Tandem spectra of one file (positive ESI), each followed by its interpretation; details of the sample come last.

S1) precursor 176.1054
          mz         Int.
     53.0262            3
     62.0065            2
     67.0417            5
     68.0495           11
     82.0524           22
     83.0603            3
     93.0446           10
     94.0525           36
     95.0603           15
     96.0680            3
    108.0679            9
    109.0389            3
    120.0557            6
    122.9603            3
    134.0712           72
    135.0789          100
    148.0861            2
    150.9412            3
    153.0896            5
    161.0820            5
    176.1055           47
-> By mass alone: 161.0820 C8H9N4+, 134.0712 C7H8N3+, 120.0557 C6H6N3+, 68.0495 C4H6N+. tR 9.8 min.

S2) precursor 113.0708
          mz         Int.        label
     53.0388            1
     54.0340            2
     56.0497            2
     69.0447           52 C3H5N2+ (loss of C2H4O)
     70.0651           23 C4H8N+ (loss of HNCO)
     79.0542            2
     81.0447            7 C4H5N2+ (loss of CH4O)
     81.0573            2
     95.0604            1
     96.0806           41
    113.0708          100  precursor
-> C5H9N2O+; most likely C5H8N2O as [M+H]+. No structure assigned. tR 9.9 min.

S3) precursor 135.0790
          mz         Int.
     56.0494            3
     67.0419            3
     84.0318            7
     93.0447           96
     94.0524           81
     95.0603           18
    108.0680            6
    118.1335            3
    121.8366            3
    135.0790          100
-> By mass alone: 95.0603 C5H7N2+, 93.0447 C5H5N2+. tR 9.7 min.

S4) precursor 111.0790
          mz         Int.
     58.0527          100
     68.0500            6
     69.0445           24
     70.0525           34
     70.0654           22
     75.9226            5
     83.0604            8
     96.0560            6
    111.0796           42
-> By mass alone: 96.0560 C4H6N3+, 83.0604 C4H7N2+, 70.0654 C4H8N+, 69.0445 C3H5N2+, 68.0500 C4H6N+. Possible markers: 70.0654 (proline immonium). tR 9.7 min.

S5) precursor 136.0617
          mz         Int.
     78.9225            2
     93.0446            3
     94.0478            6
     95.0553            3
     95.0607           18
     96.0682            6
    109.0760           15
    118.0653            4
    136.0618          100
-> The ion is C5H6N5+. tR 9.9 min.

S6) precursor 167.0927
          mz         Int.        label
     51.0091            3
    100.0216            4
    119.8485            4
    121.0840           12
    125.0820          100 C5H9N4+ (loss of C2H2O)
    137.0719            3
    164.0832            4
    167.0928            6  precursor
-> C7H11N4O+; most likely C7H10N4O as [M+H]+. No structure assigned. tR 9.6 min.
Ranked candidates for C7H10N4O [M+H]+: CC(=O)Nc1nnc(C)c(C)n1 (in silico), p=11%; CC(=O)Nc1ncc(C)c(N)n1 (in silico), p=4%; other, p=85%

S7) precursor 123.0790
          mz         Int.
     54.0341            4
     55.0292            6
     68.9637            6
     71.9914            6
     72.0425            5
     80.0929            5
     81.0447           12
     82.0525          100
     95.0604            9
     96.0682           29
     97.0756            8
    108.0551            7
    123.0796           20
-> Losses from the precursor: HCN to 96.0682. By mass alone: 108.0551 C5H6N3+, 95.0604 C5H7N2+, 81.0447 C4H5N2+, 55.0292 C2H3N2+. tR 9.9 min.

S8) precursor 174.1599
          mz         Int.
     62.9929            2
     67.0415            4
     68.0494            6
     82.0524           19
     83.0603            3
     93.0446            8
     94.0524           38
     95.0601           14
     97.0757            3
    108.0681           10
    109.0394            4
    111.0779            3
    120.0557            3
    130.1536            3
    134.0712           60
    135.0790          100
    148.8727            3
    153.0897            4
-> Tentative composition C8H20N3O+. A better scan would help confirm this. Some main peaks are unassigned, so the spectrum may be mixed. tR 9.7 min.

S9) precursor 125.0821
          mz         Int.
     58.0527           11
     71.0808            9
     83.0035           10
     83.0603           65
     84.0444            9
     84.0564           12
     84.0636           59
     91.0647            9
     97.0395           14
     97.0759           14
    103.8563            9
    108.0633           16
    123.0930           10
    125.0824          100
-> By mass alone: 97.0759 C5H9N2+, 84.0444 C4H6NO+, 83.0603 C4H7N2+. tR 9.9 min.

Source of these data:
Organism: Mus musculus
Acquired on: Q Exactive
Genotype: Baat knockout
Material: duodenum
Extract: 70% methanol
Study: BAAT knockout mouse metabolome
